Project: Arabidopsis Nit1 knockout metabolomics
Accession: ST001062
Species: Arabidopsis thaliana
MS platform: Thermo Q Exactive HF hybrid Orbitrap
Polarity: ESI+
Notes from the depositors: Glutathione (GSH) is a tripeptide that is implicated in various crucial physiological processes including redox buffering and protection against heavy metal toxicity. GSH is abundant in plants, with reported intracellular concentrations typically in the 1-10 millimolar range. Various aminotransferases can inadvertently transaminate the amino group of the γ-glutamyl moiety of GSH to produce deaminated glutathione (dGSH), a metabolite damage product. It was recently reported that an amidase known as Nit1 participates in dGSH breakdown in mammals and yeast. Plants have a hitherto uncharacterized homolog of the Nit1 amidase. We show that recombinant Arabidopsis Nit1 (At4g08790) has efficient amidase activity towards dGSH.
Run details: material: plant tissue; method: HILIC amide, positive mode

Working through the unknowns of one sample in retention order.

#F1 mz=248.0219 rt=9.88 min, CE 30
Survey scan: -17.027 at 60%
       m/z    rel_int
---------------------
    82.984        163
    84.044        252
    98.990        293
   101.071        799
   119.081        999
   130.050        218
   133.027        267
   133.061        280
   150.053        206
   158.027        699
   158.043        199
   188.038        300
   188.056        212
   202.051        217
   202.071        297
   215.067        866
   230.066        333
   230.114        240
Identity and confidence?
By mass alone: 130.050 C5H8NO3+, 84.044 C4H6NO+.

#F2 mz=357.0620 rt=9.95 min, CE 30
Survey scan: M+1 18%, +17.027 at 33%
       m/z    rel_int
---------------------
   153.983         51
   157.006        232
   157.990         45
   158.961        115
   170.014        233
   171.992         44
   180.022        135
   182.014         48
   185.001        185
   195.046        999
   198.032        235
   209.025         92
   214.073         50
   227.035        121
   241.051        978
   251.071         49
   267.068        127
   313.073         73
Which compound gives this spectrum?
Reads as iron adduct ion (FeC12H19N3O6+).

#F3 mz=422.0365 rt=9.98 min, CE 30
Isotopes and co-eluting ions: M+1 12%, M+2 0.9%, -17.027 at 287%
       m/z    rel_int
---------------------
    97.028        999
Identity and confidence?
[M+NH4]+ of C9H14N2O12P2, probably Uridine 5'-diphosphate, O=c1ccn(C2OC(COP(=O)(O)OP(=O)(O)O)C(O)C2O)c(=O)[nH]1. Class: Pyrimidine nucleotides.
Chance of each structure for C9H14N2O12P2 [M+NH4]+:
- Uridine 5'-diphosphate, O=c1ccn(C2OC(COP(=O)(O)OP(=O)(O)O)C(O)C2O)c(=O)[nH]1: 88%
- other: 12%
Fragment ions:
- 97.028 C5H5O2+

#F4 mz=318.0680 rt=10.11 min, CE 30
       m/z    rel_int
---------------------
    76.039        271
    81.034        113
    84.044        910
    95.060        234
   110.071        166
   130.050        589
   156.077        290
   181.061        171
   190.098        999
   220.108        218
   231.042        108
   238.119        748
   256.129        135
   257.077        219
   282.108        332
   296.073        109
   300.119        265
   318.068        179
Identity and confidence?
By mass alone: 156.077 C6H10N3O2+, 130.050 C5H8NO3+, 110.071 C5H8N3+, 95.060 C5H7N2+, 84.044 C4H6NO+, 81.034 C5H5O+, 76.039 C2H6NO2+.

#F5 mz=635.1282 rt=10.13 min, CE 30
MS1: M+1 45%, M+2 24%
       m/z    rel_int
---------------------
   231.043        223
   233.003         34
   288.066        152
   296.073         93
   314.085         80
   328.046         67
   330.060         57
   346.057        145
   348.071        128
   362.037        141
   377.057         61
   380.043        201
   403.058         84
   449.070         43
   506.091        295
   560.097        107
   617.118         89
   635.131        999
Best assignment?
Neutral losses: H2O to 617.118, C2H5NO2 to 560.097.

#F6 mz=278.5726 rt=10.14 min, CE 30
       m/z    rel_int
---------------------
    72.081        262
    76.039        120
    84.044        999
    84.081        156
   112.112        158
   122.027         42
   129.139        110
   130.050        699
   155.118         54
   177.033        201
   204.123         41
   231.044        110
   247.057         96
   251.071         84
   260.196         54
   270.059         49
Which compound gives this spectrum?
By mass alone: 76.039 C2H6NO2+, 72.081 C4H10N+.

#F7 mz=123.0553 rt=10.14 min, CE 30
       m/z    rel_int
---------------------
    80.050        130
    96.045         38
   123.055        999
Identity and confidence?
[M+H]+ of C6H6N2O: Nicotinamide, NC(=O)c1cccnc1. Class: Pyridines and derivatives.
Chance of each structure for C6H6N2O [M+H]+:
- Nicotinamide, NC(=O)c1cccnc1: 93%
- Isonicotinamide, NC(=O)c1ccncc1: 4%
- other: 3%
Fragment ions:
- 123.055 precursor
- 96.045 C5H6NO+ (HCN lost)
- 80.050 C5H6N+ (HNCO lost)

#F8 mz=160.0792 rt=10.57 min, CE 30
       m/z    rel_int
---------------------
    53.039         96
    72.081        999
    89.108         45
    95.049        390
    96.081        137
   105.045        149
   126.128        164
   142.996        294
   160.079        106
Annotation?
[M+H]+ of C7H13NOS, probably 6-methylsulfinylhexanenitrile, C[S+]([O-])CCCCCC#N. The spectrum may be mixed.
Chance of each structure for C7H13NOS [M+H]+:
- 6-methylsulfinylhexanenitrile, C[S+]([O-])CCCCCC#N: 72%
- other: 28%
Fragment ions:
- 160.079 precursor
- 96.081 C6H10N+ (CH4OS lost)
- 95.049 C6H7O+ (CH7NS lost)
- 72.081 C4H10N+ (C3H4OS lost)
- 53.039 C4H5+

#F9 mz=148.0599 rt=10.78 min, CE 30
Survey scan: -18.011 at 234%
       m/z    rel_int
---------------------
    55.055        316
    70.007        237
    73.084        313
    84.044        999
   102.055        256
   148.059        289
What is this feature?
Neutral losses: CH2O2 to 102.055, CH2O2 + H2O to 84.044. By mass alone: 102.055 C4H8NO2+, 84.044 C4H6NO+.

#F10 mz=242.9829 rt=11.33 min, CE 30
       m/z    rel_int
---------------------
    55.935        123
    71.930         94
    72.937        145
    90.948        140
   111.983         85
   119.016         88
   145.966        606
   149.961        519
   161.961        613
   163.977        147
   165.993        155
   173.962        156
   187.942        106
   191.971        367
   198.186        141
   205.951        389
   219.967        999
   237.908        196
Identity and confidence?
Likely inorganic or metal-containing ion.

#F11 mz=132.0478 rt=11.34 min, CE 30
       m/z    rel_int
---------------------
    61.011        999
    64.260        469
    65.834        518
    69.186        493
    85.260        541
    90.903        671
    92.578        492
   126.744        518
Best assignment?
Ion formula C5H10NOS+; adduct and structure open. Some main peaks are unassigned, so the spectrum may be mixed.

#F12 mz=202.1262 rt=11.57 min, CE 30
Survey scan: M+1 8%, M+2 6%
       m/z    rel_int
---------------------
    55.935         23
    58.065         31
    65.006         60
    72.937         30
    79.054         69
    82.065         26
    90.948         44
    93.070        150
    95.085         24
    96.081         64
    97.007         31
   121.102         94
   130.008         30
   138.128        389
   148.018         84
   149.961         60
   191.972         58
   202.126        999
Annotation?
[M+H]+ of C10H19NOS, probably 9-methanesulfinylnonanenitrile, C[S+]([O-])CCCCCCCCC#N.
Chance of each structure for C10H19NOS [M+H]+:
- 9-methanesulfinylnonanenitrile, C[S+]([O-])CCCCCCCCC#N: 82%
- other: 18%
Fragment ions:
- 202.126 precursor
- 138.128 C9H16N+ (CH4OS lost)
- 121.102 C9H13+ (CH7NOS lost)
- 96.081 C6H10N+
- 95.085 C7H11+
- 93.070 C7H9+
- 82.065 C5H8N+
- 79.054 C6H7+
- 65.006 CH5OS+
- 58.065 C3H8N+

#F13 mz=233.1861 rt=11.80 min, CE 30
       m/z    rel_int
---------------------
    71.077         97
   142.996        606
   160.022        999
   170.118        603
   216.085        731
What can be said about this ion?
Tentative composition C11H25N2O3+. Some main peaks are unassigned, so the spectrum may be mixed. The spectrum may be mixed.

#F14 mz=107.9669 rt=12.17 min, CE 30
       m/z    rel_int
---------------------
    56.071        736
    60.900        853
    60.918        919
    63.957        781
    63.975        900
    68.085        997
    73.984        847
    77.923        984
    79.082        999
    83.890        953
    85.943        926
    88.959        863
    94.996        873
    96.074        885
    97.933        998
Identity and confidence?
Likely inorganic or metal-containing ion.

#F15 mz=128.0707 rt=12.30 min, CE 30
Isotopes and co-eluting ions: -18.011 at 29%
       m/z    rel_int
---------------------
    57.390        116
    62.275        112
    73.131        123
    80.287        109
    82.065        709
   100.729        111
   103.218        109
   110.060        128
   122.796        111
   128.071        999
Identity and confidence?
C6H10NO2+; most likely C6H9NO2 as [M+H]+. No structure assigned. A better scan would help confirm this.
Fragment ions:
- 128.071 precursor
- 110.060 C6H8NO+ (H2O lost)
- 82.065 C5H8N+ (CH2O2 lost)
